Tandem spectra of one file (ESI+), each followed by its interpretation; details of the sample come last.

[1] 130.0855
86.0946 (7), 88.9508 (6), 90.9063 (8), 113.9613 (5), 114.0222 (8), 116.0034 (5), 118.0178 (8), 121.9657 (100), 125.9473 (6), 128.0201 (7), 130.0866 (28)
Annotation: Best ion formula, uncertain: C6H12NO2+. A better scan would help confirm this. Some main peaks are unassigned, so the spectrum may be mixed. Elutes at 10.3 min.

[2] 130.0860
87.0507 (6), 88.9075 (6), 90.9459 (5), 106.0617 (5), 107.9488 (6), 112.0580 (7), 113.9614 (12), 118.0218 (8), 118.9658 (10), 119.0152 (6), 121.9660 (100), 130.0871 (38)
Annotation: Best ion formula, uncertain: C6H12NO2+. Some main peaks are unassigned, so the spectrum may be mixed. Elutes at 10.3 min.

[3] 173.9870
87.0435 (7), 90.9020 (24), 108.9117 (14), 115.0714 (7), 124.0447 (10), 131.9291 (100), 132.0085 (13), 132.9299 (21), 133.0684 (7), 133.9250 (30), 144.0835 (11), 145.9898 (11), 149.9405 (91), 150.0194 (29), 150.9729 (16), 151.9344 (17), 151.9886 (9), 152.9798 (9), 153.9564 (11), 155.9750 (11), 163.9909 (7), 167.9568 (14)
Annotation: Likely inorganic or metal-containing ion. Elutes at 10.4 min.

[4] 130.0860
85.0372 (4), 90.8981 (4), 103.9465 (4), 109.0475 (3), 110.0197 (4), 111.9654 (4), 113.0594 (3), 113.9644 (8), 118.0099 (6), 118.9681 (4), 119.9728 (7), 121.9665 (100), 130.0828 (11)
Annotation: Best ion formula, uncertain: C6H12NO2+. Some main peaks are unassigned, so the spectrum may be mixed. Elutes at 10.4 min.

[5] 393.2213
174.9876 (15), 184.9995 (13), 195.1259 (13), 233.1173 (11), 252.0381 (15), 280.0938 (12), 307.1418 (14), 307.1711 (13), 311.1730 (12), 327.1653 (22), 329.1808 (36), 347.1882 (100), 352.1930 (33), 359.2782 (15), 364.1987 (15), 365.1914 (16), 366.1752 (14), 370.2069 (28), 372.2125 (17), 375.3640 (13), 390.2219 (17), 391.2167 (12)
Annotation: Losses from the precursor: C2H4 to 365.1914. Elutes at 10.4 min.

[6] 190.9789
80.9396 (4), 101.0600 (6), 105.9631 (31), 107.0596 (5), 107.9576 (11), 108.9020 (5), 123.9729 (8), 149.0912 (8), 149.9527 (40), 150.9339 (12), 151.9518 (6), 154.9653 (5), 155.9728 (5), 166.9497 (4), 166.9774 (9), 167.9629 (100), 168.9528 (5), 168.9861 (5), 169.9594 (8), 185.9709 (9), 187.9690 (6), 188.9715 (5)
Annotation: Likely inorganic or metal-containing ion. Elutes at 10.4 min.

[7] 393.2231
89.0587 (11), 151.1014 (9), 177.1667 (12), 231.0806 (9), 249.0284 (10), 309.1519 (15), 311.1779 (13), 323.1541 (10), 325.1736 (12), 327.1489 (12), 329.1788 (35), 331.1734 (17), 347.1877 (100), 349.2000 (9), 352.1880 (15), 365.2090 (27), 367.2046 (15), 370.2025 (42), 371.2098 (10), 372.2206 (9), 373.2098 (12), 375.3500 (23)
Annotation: No confident match or formula. Elutes at 10.4 min.

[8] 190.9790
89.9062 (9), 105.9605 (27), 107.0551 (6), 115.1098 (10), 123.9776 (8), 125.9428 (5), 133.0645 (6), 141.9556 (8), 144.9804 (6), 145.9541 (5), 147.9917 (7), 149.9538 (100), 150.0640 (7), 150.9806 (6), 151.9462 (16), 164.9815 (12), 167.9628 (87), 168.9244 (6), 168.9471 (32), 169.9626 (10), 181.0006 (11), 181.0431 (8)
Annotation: Likely inorganic or metal-containing ion. Elutes at 10.4 min.

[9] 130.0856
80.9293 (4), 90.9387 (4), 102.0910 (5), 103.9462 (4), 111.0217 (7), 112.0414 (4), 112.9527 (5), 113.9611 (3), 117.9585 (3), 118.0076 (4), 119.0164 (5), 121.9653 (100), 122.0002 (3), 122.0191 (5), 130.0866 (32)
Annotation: Best ion formula, uncertain: C6H12NO2+. Some main peaks are unassigned, so the spectrum may be mixed. Elutes at 10.4 min.

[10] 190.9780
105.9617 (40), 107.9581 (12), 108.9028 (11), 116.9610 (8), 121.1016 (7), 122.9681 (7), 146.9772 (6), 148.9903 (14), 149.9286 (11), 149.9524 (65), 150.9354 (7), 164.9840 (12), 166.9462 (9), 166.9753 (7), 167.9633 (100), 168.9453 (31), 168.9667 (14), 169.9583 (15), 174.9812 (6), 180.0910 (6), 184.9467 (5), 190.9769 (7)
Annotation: Likely inorganic or metal-containing ion. A better scan would help confirm this. Elutes at 10.4 min.

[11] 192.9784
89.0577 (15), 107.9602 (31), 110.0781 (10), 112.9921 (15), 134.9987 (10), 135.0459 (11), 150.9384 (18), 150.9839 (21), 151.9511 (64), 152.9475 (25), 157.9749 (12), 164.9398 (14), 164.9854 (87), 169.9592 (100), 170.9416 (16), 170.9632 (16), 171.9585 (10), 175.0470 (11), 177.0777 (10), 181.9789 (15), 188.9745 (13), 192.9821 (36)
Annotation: Likely inorganic or metal-containing ion. A better scan would help confirm this. Elutes at 10.4 min.

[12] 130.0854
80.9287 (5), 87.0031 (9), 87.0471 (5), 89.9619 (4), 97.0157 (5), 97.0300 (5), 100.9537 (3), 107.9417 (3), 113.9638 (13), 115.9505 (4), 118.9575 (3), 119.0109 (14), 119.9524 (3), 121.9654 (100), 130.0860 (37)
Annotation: Best ion formula, uncertain: C6H12NO2+. Some main peaks are unassigned, so the spectrum may be mixed. Elutes at 10.4 min.

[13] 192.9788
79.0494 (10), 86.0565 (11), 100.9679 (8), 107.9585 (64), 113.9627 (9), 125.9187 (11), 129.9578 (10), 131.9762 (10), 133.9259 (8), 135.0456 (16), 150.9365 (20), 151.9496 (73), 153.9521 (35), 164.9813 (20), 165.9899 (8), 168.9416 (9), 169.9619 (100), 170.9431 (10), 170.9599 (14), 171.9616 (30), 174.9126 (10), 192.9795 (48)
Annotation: Likely inorganic or metal-containing ion. Elutes at 10.5 min.

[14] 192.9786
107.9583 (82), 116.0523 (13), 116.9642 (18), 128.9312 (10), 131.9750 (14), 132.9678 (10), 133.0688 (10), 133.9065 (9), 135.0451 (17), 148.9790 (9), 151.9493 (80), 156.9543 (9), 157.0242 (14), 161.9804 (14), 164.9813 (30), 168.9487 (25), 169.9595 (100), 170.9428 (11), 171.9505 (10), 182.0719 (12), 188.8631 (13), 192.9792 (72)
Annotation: Likely inorganic or metal-containing ion. A better scan would help confirm this. Elutes at 10.5 min.

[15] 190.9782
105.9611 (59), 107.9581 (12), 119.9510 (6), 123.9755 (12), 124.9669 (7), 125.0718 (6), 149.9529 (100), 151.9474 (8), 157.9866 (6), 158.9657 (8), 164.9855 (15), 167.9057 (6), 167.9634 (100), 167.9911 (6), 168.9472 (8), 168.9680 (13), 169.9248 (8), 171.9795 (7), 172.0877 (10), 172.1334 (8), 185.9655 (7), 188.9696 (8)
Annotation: Likely inorganic or metal-containing ion. Elutes at 10.5 min.

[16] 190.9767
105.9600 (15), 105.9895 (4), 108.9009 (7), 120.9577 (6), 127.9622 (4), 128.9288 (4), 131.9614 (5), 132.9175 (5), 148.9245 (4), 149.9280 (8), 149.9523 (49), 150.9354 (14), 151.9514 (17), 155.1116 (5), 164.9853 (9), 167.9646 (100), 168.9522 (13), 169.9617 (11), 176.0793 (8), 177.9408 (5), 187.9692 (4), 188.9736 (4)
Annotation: Likely inorganic or metal-containing ion. Elutes at 10.5 min.

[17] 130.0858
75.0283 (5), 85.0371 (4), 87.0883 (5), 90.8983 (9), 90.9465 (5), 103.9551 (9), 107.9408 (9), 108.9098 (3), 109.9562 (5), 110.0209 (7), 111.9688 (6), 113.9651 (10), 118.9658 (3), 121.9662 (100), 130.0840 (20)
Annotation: Best ion formula, uncertain: C6H12NO2+. Some main peaks are unassigned, so the spectrum may be mixed. Elutes at 10.5 min.

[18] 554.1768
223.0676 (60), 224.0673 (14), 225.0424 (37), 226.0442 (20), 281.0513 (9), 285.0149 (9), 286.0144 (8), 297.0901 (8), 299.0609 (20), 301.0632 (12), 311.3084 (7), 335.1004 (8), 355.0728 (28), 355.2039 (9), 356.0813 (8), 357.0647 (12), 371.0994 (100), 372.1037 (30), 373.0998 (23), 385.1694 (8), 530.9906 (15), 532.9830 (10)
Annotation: Likely siloxane background ion. A better scan would help confirm this. Elutes at 10.5 min.

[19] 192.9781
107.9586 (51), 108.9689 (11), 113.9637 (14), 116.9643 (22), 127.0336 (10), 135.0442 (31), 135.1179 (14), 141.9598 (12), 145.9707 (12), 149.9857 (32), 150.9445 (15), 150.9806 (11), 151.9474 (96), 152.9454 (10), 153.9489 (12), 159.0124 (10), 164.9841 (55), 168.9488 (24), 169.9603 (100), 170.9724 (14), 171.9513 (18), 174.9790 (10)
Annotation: Likely inorganic or metal-containing ion. A better scan would help confirm this. Elutes at 10.5 min.

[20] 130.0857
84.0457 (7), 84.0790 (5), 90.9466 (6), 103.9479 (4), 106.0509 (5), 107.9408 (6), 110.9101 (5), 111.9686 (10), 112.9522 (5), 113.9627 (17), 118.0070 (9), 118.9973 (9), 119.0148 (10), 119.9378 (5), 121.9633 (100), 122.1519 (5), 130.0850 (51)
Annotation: Best ion formula, uncertain: C6H12NO2+. Some main peaks are unassigned, so the spectrum may be mixed. Elutes at 10.6 min.

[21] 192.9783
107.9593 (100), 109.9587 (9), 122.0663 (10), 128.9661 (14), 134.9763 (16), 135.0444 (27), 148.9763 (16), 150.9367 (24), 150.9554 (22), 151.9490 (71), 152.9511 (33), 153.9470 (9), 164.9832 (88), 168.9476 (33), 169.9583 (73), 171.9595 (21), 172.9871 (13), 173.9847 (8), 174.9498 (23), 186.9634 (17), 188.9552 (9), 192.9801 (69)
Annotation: Likely inorganic or metal-containing ion. A better scan would help confirm this. Elutes at 10.6 min.

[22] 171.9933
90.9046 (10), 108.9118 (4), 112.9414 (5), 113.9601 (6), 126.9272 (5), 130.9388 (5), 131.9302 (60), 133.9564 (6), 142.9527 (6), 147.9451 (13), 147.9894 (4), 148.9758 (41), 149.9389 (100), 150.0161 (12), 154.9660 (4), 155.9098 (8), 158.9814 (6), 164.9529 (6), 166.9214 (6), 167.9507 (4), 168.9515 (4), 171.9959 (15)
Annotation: Likely inorganic or metal-containing ion. A better scan would help confirm this. Elutes at 10.6 min.

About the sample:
Acquired on: maXis
Run type: blank
Project: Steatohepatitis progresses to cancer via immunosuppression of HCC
